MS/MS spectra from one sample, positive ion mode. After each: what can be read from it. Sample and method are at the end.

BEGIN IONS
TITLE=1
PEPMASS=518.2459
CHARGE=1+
70.0656 41 C4H8N+
70.0689 6
72.0811 21 C4H10N+
84.0446 100 C4H6NO+
84.0810 17 C5H10N+
86.0967 85 C5H12N+
101.0711 9 C4H9N2O+
102.0551 65 C4H8NO2+
110.0714 24 C5H8N3+
129.0660 90 C5H9N2O2+
129.1025 19
132.1020 27 C6H14NO2+
147.0767 8 C5H11N2O3+
169.0605 6 C7H9N2O3+
187.0717 7 C7H11N2O4+
195.0768 18 C9H11N2O3+
197.1295 32 C10H17N2O2+
201.1234 5 C9H17N2O3+
212.1030 27 C9H14N3O3+
222.0877 6 C10H12N3O3+
223.0722 19 C10H11N2O4+
240.0983 83 C10H14N3O4+
241.0827 20 C10H13N2O5+
243.1346 57 C11H19N2O4+
258.1089 17 C10H16N3O5+
261.1439 14 C11H21N2O5+
369.1411 19 C15H21N4O7+
419.1935 6 C20H27N4O6+ (loss of CH9NO4)
END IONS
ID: Ion C21H36N5O10+, likely [M+H]+ of C21H35N5O10; structure open. Eluted at 1.1 min.

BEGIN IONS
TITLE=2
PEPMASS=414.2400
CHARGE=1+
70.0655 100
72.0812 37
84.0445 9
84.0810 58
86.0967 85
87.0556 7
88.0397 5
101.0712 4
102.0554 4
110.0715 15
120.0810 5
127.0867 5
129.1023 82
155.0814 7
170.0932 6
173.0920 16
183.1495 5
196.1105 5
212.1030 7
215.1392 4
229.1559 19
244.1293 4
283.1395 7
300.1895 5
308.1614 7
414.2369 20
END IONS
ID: Low-mass fragments fit 173.0920 C7H13N2O3+, 155.0814 C7H11N2O2+, 110.0715 C5H8N3+, 87.0556 C3H7N2O+, 86.0967 C5H12N+, 84.0810 C5H10N+, 84.0445 C4H6NO+, 72.0812 C4H10N+, 70.0655 C4H8N+. Eluted at 1.1 min.

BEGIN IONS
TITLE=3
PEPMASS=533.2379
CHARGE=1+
70.0655 100 C4H8N+
72.0811 17 C4H10N+
74.0604 10 C3H8NO+
84.0446 5 C4H6NO+
84.0810 13 C5H10N+
86.0966 18 C5H12N+
102.0550 5 C4H8NO2+
129.0661 10 C5H9N2O2+
129.1025 13
141.1026 44 C7H13N2O+
143.0813 5 C6H11N2O2+
150.0584 5 C5H12NO2S+
169.0975 64 C8H13N2O2+
171.0765 10 C7H11N2O3+
188.1035 6 C7H14N3O3+
221.0959 10
318.1484 65 C13H24N3O4S+
END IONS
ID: Ion C21H37N6O8S+, likely [M+H]+ of C21H36N6O8S; structure open. Eluted at 1.1 min.
Chance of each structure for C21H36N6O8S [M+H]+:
  CSCCC(NC(=O)C(C)NC(=O)C1CCCN1C(=O)C(NC(=O)C(N)CC(N)=O)C(C)O)C(=O)O (in silico) 11%
  not listed 89%

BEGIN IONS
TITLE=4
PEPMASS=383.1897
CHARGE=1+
66.0011 4
70.0656 77 C4H8N+
72.0811 24 C4H10N+
74.0603 6 C3H8NO+
84.0446 11 C4H6NO+
84.0811 25 C5H10N+
86.0965 52 C5H12N+
98.0606 5 C5H8NO+
110.0714 54 C5H8N3+
120.0811 29 C8H10N+
129.1025 19
130.0503 5 C5H8NO3+
136.0757 17 C8H10NO+
141.1028 6 C7H13N2O+
156.0771 64 C6H10N3O2+
183.1490 5 C10H19N2O+
199.1816 5 C11H23N2O+
216.8265 4
253.1656 7
339.1646 8 C13H24N4NaO5+ (loss of C2H4O)
353.1810 10 C14H26N4NaO5+ (loss of CH2O)
355.2831 7
380.9738 5
383.1900 100 precursor
END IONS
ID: Best ion formula, uncertain: C15H28N4NaO6+. Another ion of the same compound would help confirm this. Eluted at 1.1 min.

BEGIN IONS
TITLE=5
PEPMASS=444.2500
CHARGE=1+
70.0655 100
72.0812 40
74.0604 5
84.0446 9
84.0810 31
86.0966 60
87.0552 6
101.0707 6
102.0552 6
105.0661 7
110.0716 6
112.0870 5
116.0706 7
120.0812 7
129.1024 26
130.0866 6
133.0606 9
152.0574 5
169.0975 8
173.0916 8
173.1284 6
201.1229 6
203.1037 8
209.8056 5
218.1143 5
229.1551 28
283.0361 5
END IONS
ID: Low-mass fragments fit 173.0916 C7H13N2O3+, 169.0975 C8H13N2O2+, 130.0866 C6H12NO2+, 120.0812 C8H10N+, 116.0706 C5H10NO2+, 110.0716 C5H8N3+, 105.0661 C3H9N2O2+, 102.0552 C4H8NO2+, 101.0707 C4H9N2O+, 87.0552 C3H7N2O+, 86.0966 C5H12N+, 84.0810 C5H10N+, 84.0446 C4H6NO+, 74.0604 C3H8NO+, 72.0812 C4H10N+, 70.0655 C4H8N+. Formula candidates: C24H34N3O5+ (score 0.23, explains 100%). Eluted at 1.2 min.

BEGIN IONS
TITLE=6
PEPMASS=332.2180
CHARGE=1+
70.0655 11 C4H8N+
72.0813 8 C4H10N+
84.0810 4 C5H10N+
86.0966 100 C5H12N+
110.0716 5 C5H8N3+
129.1022 6
199.1808 34 C11H23N2O+
201.1237 4 C9H17N2O3+
227.1758 10 C12H23N2O2+
END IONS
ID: Ion C15H30N3O5+, likely [M+H]+ of C15H29N3O5; structure open. Likely class: Polypeptides. Eluted at 1.2 min.
Chance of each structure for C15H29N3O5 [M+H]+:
  Ile-Ile-Ser, CCC(C)C(N)C(=O)NC(C(=O)NC(CO)C(=O)O)C(C)CC 9%
  Ile-Leu-Ser, CCC(C)C(N)C(=O)NC(CC(C)C)C(=O)NC(CO)C(=O)O 8%
  Leu-Ile-Ser, CCC(C)C(NC(=O)C(N)CC(C)C)C(=O)NC(CO)C(=O)O 7%
  Leu-Leu-Ser, CC(C)CC(N)C(=O)NC(CC(C)C)C(=O)NC(CO)C(=O)O 5%
  not listed 71%

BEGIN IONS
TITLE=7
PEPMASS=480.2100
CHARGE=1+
70.0655 30 C4H8N+
72.0811 8 C4H10N+
83.0604 4 C4H7N2+
84.0447 22 C4H6NO+
84.0812 10 C5H10N+
86.0965 23 C5H12N+
89.9428 5
101.0715 9 C4H9N2O+
102.0551 10 C4H8NO2+
110.0714 10 C5H8N3+
120.0809 100 C8H10N+
129.0662 8 C5H9N2O2+
129.1023 10
136.0760 9 C8H10NO+
140.0821 8 C6H10N3O+
148.0606 18 C5H10NO4+
156.0769 6 C6H10N3O2+
168.0772 11 C7H10N3O2+
205.0975 19 C11H13N2O2+
233.0897 5
233.1947 5
276.1356 5
277.1208 5
295.1298 8 C14H19N2O5+
304.0740 4
316.1303 5 C16H18N3O4+
END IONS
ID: Best ion formula, uncertain: C21H30N5O8+. Eluted at 1.2 min.

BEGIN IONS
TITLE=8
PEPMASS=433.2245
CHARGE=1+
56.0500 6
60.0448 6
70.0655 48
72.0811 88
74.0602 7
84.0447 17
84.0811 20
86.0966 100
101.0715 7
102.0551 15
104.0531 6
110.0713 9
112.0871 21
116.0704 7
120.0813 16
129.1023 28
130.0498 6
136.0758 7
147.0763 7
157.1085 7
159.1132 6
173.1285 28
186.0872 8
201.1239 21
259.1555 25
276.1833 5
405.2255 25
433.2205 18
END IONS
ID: Low-mass fragments fit 173.1285 C8H17N2O2+, 159.1132 C7H15N2O2+, 157.1085 C6H13N4O+, 147.0763 C5H11N2O3+, 136.0758 C8H10NO+, 130.0498 C5H8NO3+, 120.0813 C8H10N+, 116.0704 C5H10NO2+, 112.0871 C5H10N3+, 110.0713 C5H8N3+, 102.0551 C4H8NO2+, 101.0715 C4H9N2O+, 86.0966 C5H12N+, 84.0811 C5H10N+, 84.0447 C4H6NO+, 74.0602 C3H8NO+, 72.0811 C4H10N+, 70.0655 C4H8N+, 60.0448 C2H6NO+, 56.0500 C3H6N+. Eluted at 1.2 min.

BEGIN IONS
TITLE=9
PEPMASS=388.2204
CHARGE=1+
70.0656 81 C4H8N+
72.0812 66 C4H10N+
84.0445 22 C4H6NO+
84.0809 40 C5H10N+
86.0966 70 C5H12N+
88.0395 6 C3H6NO2+
101.0710 5 C4H9N2O+
102.0552 15 C4H8NO2+
110.0714 23 C5H8N3+
127.0866 6 C6H11N2O+
129.0659 5 C5H9N2O2+
129.1024 36
130.0865 11 C6H12NO2+
132.1018 5 C6H14NO2+
141.1023 21 C7H13N2O+
143.1183 11 C7H15N2O+
147.1129 12 C6H15N2O2+
169.0977 18 C8H13N2O2+
171.1132 6 C8H15N2O2+
173.0927 5 C7H13N2O3+
173.1283 11 C8H17N2O2+
181.1338 6 C10H17N2O+
186.1241 100 C8H16N3O2+
187.1082 33 C8H15N2O3+
197.1287 5 C10H17N2O2+
214.1191 26 C9H16N3O3+
223.1550 5
244.1658 6 C11H22N3O3+
END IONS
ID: Ion C16H30N5O6+, likely [M+H]+ of C16H29N5O6; structure open. A better scan would help confirm this. Eluted at 1.2 min.

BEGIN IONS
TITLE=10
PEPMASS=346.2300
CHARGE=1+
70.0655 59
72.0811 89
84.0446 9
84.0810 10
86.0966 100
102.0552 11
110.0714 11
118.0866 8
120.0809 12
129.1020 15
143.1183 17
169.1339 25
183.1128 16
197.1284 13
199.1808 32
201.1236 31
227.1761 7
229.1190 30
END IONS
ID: Low-mass fragments fit 143.1183 C7H15N2O+, 120.0809 C8H10N+, 118.0866 C5H12NO2+, 110.0714 C5H8N3+, 102.0552 C4H8NO2+, 86.0966 C5H12N+, 84.0810 C5H10N+, 84.0446 C4H6NO+, 72.0811 C4H10N+, 70.0655 C4H8N+. Eluted at 1.2 min.

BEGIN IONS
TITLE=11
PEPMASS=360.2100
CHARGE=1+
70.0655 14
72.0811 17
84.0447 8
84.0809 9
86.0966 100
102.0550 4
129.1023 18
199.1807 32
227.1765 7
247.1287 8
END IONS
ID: Low-mass fragments fit 86.0966 C5H12N+, 84.0809 C5H10N+, 84.0447 C4H6NO+, 72.0811 C4H10N+, 70.0655 C4H8N+. Formula candidates: C20H30N3OS+ (score 0.23, explains 73%). Eluted at 1.2 min.

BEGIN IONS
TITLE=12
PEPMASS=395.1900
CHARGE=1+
56.0500 4 C3H6N+
70.0655 23 C4H8N+
72.0812 24 C4H10N+
74.0604 8 C3H8NO+
84.0443 13 C4H6NO+
84.0810 13 C5H10N+
86.0966 30 C5H12N+
102.0550 5 C4H8NO2+
104.0530 4
110.0712 4 C5H8N3+
120.0809 100 C8H10N+
129.1024 11
136.0760 17 C8H10NO+
170.0929 11 C7H12N3O2+
237.1242 12 C12H17N2O3+
249.1237 14 C13H17N2O3+
END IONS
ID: Best ion formula, uncertain: C16H28N4NaO6+. Another ion of the same compound would help confirm this. Eluted at 1.2 min.

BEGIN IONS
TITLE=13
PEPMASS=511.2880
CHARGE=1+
70.0655 36 C4H8N+
71.8898 7
72.0811 34 C4H10N+
84.0448 9 C4H6NO+
84.0810 34 C5H10N+
86.0968 16 C5H12N+
102.0548 9 C4H8NO2+
110.0714 100 C5H8N3+
120.0807 9 C8H10N+
129.1026 31
129.9158 9
135.9653 8
148.0600 11 C5H10NO4+
178.1338 17 C10H16N3+
181.0603 8 C8H9N2O3+
223.1557 74 C11H19N4O+
251.1516 52 C14H21NO3+•
330.7151 8
388.2681 9
END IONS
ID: Best ion formula, uncertain: C23H39N6O7+. This spectrum alone may not be enough to confirm it. Eluted at 1.2 min.

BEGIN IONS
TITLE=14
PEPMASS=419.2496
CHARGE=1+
70.0655 47 C4H8N+
72.0811 100 C4H10N+
74.0603 8 C3H8NO+
84.0446 19 C4H6NO+
84.0810 23 C5H10N+
86.0600 6 C4H8NO+
86.0966 96 C5H12N+
87.0557 6 C3H7N2O+
101.0708 15 C4H9N2O+
102.0551 9 C4H8NO2+
110.0714 10 C5H8N3+
120.0808 6 C8H10N+
129.1022 21
131.0817 9 C5H11N2O2+
132.1019 9 C6H14NO2+
136.0759 27 C8H10NO+
159.0774 9 C6H11N2O3+
159.1132 17 C7H15N2O2+
173.1291 18 C8H17N2O2+
185.0927 10 C8H13N2O3+
187.1079 11 C8H15N2O3+
187.1448 46 C9H19N2O2+
197.1287 8 C10H17N2O2+
201.0868 6 C8H13N2O4+
201.1241 7 C9H17N2O3+
205.1188 22 C8H17N2O4+
215.1391 42 C10H19N2O3+
243.1348 5 C11H19N2O4+
END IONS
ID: Best ion formula, uncertain: C18H35N4O7+. Eluted at 1.2 min.

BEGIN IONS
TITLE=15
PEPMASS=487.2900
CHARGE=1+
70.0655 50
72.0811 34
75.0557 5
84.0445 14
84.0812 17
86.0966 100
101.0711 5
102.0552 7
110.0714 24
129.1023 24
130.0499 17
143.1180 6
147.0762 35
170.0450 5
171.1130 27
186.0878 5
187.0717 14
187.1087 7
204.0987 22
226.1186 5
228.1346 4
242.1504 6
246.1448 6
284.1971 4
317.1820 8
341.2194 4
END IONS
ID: Low-mass fragments fit 171.1130 C8H15N2O2+, 147.0762 C5H11N2O3+, 143.1180 C7H15N2O+, 130.0499 C5H8NO3+, 110.0714 C5H8N3+, 102.0552 C4H8NO2+, 101.0711 C4H9N2O+, 86.0966 C5H12N+, 84.0812 C5H10N+, 84.0445 C4H6NO+, 75.0557 C2H7N2O+, 72.0811 C4H10N+, 70.0655 C4H8N+. Eluted at 1.2 min.

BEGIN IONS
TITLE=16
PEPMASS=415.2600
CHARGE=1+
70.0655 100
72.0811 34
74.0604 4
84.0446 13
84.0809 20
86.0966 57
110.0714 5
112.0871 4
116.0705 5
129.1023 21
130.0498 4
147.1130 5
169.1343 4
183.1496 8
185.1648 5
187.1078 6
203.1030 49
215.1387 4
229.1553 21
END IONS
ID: Low-mass fragments fit 116.0705 C5H10NO2+, 110.0714 C5H8N3+, 86.0966 C5H12N+, 84.0809 C5H10N+, 84.0446 C4H6NO+, 72.0811 C4H10N+, 70.0655 C4H8N+. Formula candidates: C24H35N2O4+ (score 0.36, explains 94%). Eluted at 1.2 min.

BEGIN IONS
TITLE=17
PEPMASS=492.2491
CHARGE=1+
56.0500 11 C3H6N+
69.0623 5
70.0654 45 C4H8N+
72.0812 23 C4H10N+
84.0446 23 C4H6NO+
84.0810 12 C5H10N+
86.0966 55 C5H12N+
101.0711 8 C4H9N2O+
102.0550 7 C4H8NO2+
104.0529 57 C4H10NS+
110.0714 10 C5H8N3+
129.1023 39
130.0504 38 C5H8NO3+
130.1057 6
142.1227 7 C8H16NO+
147.0768 100 C5H11N2O3+
187.1442 11 C9H19N2O2+
197.1292 11 C10H17N2O2+
215.1388 8 C10H19N2O3+
278.1163 51 C10H20N3O4S+
279.1363 7
355.7375 6
END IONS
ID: Ion C20H38N5O7S+, likely [M+H]+ of C20H37N5O7S; structure open. Eluted at 1.2 min.

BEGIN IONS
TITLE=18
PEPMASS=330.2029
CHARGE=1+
70.0655 100 C4H8N+
72.0811 13 C4H10N+
74.0603 14 C3H8NO+
84.0444 10 C4H6NO+
84.0811 13 C5H10N+
86.0967 31 C5H12N+
110.0711 13 C5H8N3+
120.0810 24 C8H10N+
129.1025 10
156.0772 8 C6H10N3O2+
171.1129 23 C8H15N2O2+
199.1080 15 C9H15N2O3+
229.1549 60 C11H21N2O3+
330.2029 15 precursor
END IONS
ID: Ion C15H28N3O5+, likely [M+H]+ of C15H27N3O5; structure open. Eluted at 1.2 min.
Chance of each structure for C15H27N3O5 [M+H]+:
  Thr-Pro-Ile, CCC(C)C(NC(=O)C1CCCN1C(=O)C(N)C(C)O)C(=O)O 27%
  Thr-Pro-Leu, CC(C)CC(NC(=O)C1CCCN1C(=O)C(N)C(C)O)C(=O)O 15%
  not listed 58%

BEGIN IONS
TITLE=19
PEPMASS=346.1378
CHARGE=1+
70.0655 60 C4H8N+
72.0811 100 C4H10N+
84.0447 12 C4H6NO+
84.0810 13 C5H10N+
86.0966 88 C5H12N+
102.0549 20 C4H8NO2+
110.0715 11 C5H8N3+
118.0865 5 C5H12NO2+
120.0811 5 C8H10N+
129.1022 16
143.1182 11 C7H15N2O+
169.1338 11 C9H17N2O+
183.1131 12 C9H15N2O2+
197.1279 8 C10H17N2O2+
199.1804 23
201.1233 40 C9H17N2O3+
215.1400 9
227.1765 4
229.1188 47 C10H17N2O4+
247.1113 13
346.1378 73 precursor
END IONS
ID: Ion C15H21N3NaO5+, likely [M+Na]+ of C15H21N3O5; structure open. A better scan would help confirm this. Eluted at 1.3 min.
Chance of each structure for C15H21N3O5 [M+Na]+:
  Ser-Ala-Phe, CC(NC(=O)C(N)CO)C(=O)NC(Cc1ccccc1)C(=O)O 10%
  Ala-Ser-Phe, CC(N)C(=O)NC(CO)C(=O)NC(Cc1ccccc1)C(=O)O 4%
  not listed 86%

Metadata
Organism or sample type: Mus musculus
MS platform: Q Exactive
Preparation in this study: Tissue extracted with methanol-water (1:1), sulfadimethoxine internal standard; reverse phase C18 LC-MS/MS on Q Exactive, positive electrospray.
Run details: extract: methanol-water (1:1); material: stomach; method: reverse phase C18, positive ESI, Q Exactive
Study: ABX 3D Mouse Plates 1-16
Repository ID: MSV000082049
